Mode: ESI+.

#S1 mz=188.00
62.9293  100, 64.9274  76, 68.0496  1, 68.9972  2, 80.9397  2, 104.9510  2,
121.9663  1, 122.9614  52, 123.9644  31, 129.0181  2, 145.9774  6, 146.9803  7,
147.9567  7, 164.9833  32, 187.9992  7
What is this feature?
Likely inorganic or metal-containing ion. Confidence 0.65. RT 491 s.

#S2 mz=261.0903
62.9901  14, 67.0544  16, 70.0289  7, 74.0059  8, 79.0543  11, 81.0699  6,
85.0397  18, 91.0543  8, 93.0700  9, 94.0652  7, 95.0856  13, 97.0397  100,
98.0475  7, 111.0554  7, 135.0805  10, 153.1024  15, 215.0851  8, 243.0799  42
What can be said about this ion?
Low-mass fragments fit 153.1024 C8H13N2O+, 135.0805 C9H11O+, 111.0554 C5H7N2O+, 97.0397 C4H5N2O+, 95.0856 C7H11+, 94.0652 C6H8N+, 93.0700 C7H9+, 91.0543 C7H7+, 85.0397 C3H5N2O+, 81.0699 C6H9+, 79.0543 C6H7+, 70.0289 C3H4NO+, 67.0544 C5H7+. Formula: undetermined. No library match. RT 492 s.

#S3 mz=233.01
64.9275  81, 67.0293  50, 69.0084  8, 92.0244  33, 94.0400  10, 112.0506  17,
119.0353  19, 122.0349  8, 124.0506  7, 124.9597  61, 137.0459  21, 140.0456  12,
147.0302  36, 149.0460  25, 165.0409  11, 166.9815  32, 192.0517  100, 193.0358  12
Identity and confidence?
Low-mass fragments fit 69.0084 C2HN2O+, 67.0293 C3H3N2+. Formula: undetermined. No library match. RT 495 s.

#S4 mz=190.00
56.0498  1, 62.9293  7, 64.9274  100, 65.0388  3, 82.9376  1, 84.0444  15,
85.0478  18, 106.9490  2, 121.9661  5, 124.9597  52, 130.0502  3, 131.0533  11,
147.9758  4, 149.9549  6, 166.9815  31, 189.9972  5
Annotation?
Likely inorganic or metal-containing ion. Confidence 0.65. RT 495 s.

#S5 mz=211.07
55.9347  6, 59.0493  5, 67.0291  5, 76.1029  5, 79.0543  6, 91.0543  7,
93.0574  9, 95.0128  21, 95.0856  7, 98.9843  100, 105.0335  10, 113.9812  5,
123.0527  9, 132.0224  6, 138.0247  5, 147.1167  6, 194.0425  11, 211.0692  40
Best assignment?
Low-mass fragments fit 95.0128 C5H3O2+, 79.0543 C6H7+, 59.0493 C3H7O+. Formula: undetermined. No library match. RT 496 s.

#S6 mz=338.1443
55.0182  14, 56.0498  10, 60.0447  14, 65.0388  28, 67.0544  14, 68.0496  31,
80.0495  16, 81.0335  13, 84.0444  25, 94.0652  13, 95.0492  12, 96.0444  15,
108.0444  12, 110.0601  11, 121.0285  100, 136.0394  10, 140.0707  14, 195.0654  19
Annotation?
Low-mass fragments fit 140.0707 C7H10NO2+, 110.0601 C6H8NO+, 108.0444 C6H6NO+, 96.0444 C5H6NO+, 95.0492 C6H7O+, 94.0652 C6H8N+, 84.0444 C4H6NO+, 81.0335 C5H5O+, 80.0495 C5H6N+, 68.0496 C4H6N+, 67.0544 C5H7+, 65.0388 C5H5+, 60.0447 C2H6NO+, 56.0498 C3H6N+, 55.0182 C3H3O+. Often a marker: 84.0444 (glutamate or glutamine fragment); isomers are possible. Formula: undetermined. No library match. RT 497 s.

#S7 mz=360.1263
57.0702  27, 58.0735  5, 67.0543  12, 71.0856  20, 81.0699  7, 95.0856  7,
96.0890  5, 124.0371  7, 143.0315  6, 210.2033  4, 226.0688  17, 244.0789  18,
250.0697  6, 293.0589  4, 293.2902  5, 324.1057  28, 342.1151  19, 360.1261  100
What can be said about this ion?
Low-mass fragments fit 95.0856 C7H11+, 81.0699 C6H9+, 71.0856 C5H11+, 67.0543 C5H7+, 57.0702 C4H9+. Formula: undetermined. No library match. RT 497 s.

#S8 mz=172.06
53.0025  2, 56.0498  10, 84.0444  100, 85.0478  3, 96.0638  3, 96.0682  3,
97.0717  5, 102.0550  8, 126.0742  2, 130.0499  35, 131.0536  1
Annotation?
Low-mass fragments fit 130.0499 C5H8NO3+, 102.0550 C4H8NO2+, 84.0444 C4H6NO+, 56.0498 C3H6N+. Often a marker: 84.0444 (glutamate or glutamine fragment); isomers are possible. Formula: undetermined. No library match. RT 498 s.

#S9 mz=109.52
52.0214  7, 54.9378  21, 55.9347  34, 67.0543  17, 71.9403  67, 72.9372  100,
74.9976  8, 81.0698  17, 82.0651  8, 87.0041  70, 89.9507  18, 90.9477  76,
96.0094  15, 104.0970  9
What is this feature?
Likely inorganic or metal-containing ion. Confidence 0.80. RT 500 s.

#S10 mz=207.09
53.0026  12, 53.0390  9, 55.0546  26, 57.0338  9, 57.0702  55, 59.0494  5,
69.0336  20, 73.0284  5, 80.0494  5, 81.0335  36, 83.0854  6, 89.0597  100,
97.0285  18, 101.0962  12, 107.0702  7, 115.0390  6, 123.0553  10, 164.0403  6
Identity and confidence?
Low-mass fragments fit 101.0962 C6H13O+, 89.0597 C4H9O2+, 83.0854 C6H11+, 73.0284 C3H5O2+, 69.0336 C4H5O+, 59.0494 C3H7O+, 57.0702 C4H9+, 57.0338 C3H5O+, 55.0546 C4H7+, 53.0390 C4H5+. Often a marker: 89.0597 (polyethylene glycol unit); isomers are possible. Formula: undetermined. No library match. RT 500 s.

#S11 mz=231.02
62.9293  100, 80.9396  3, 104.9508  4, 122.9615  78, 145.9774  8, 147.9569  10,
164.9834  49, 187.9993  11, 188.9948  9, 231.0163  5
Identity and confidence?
Likely inorganic or metal-containing ion. Confidence 0.80. RT 502 s.

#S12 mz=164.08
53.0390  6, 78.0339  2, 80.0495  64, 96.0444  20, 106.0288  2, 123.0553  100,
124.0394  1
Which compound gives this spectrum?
Low-mass fragments fit 123.0553 C6H7N2O+, 96.0444 C5H6NO+, 80.0495 C5H6N+, 53.0390 C4H5+. Formula: undetermined. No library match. RT 502 s.

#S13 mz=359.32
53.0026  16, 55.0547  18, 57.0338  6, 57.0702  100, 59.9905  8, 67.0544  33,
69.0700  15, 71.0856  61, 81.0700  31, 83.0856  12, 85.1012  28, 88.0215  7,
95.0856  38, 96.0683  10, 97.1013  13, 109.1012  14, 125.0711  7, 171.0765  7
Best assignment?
Low-mass fragments fit 125.0711 C6H9N2O+, 109.1012 C8H13+, 97.1013 C7H13+, 95.0856 C7H11+, 85.1012 C6H13+, 83.0856 C6H11+, 81.0700 C6H9+, 71.0856 C5H11+, 69.0700 C5H9+, 67.0544 C5H7+, 57.0702 C4H9+, 57.0338 C3H5O+, 55.0547 C4H7+. Formula: undetermined. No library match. RT 504 s.

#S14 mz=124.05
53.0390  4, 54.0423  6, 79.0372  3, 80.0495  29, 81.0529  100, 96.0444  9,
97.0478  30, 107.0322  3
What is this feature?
Low-mass fragments fit 96.0444 C5H6NO+, 80.0495 C5H6N+. Formula: undetermined. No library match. RT 504 s.

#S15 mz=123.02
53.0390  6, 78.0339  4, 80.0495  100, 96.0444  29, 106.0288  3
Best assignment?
Formula: undetermined. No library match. RT 505 s.

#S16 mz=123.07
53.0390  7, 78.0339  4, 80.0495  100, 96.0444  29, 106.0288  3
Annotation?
Low-mass fragments fit 53.0390 C4H5+. Formula: undetermined. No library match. RT 506 s.

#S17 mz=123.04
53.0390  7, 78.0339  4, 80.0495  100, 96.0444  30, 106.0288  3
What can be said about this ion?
Formula: undetermined. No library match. RT 506 s.

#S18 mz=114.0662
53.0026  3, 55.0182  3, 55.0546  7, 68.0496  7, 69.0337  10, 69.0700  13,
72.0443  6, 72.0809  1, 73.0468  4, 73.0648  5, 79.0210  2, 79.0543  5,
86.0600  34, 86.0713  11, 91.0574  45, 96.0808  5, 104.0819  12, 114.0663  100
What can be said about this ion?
Low-mass fragments fit 86.0713 C3H8N3+, 86.0600 C4H8NO+, 73.0648 C4H9O+, 72.0443 C3H6NO+, 69.0700 C5H9+, 69.0337 C4H5O+, 68.0496 C4H6N+, 55.0546 C4H7+, 55.0182 C3H3O+. Formula: undetermined. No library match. RT 509 s.

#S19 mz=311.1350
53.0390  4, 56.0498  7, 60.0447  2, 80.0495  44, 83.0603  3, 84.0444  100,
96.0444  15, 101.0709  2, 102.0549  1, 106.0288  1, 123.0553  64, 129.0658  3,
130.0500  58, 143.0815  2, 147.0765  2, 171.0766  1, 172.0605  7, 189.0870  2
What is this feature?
Low-mass fragments fit 172.0605 C7H10NO4+, 130.0500 C5H8NO3+, 123.0553 C6H7N2O+, 96.0444 C5H6NO+, 84.0444 C4H6NO+, 80.0495 C5H6N+, 56.0498 C3H6N+. Often a marker: 84.0444 (glutamate or glutamine fragment); isomers are possible. Formula: undetermined. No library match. RT 509 s.

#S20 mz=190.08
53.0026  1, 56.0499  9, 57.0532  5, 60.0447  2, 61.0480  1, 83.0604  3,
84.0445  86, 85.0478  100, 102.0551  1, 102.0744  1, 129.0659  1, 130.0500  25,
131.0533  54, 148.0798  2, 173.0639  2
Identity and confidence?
Formula: undetermined. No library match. RT 510 s.

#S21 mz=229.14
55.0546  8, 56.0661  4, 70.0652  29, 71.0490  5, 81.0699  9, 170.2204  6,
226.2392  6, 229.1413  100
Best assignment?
Formula: undetermined. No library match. RT 512 s.

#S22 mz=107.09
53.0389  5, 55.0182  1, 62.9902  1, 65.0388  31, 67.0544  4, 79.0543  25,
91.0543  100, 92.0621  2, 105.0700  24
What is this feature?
Formula: undetermined. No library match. RT 512 s.

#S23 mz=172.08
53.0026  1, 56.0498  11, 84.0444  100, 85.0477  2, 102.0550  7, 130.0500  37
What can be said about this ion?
Likely formula C7H10N2O3 ([M+H]+, ion C7H11N2O3+). The selected precursor is its M+1 isotope peak. Confidence 0.73. RT 513 s.

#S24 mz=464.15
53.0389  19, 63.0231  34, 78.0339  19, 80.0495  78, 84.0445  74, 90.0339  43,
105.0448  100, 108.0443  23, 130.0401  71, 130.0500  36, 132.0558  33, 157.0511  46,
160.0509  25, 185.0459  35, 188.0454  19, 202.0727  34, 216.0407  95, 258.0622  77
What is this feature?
Low-mass fragments fit 157.0511 C8H5N4+, 132.0558 C7H6N3+, 130.0500 C5H8NO3+, 130.0401 C7H4N3+, 108.0443 C6H6NO+, 105.0448 C6H5N2+, 90.0339 C6H4N+, 84.0445 C4H6NO+, 80.0495 C5H6N+, 78.0339 C5H4N+, 63.0231 C5H3+, 53.0389 C4H5+. Often a marker: 84.0445 (glutamate or glutamine fragment); isomers are possible. Formula: undetermined. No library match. RT 513 s.

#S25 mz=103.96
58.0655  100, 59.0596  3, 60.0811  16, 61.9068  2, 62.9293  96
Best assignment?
Formula: undetermined. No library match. RT 515 s.

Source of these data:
Instrument: Q Exactive
Material: metabolite standard mixture 2 (amino acids, organic acids, sugars, lactones, carnitine, choline)
Method: MS/MS fragmentation, positive mode
Run type: standard
Study: Glasgow Polyomics Metabolite Standards (mainly amino acid, sugar, nucleotide, and TCA cycle metabolism) measured with pHILIC and HILIC gradients
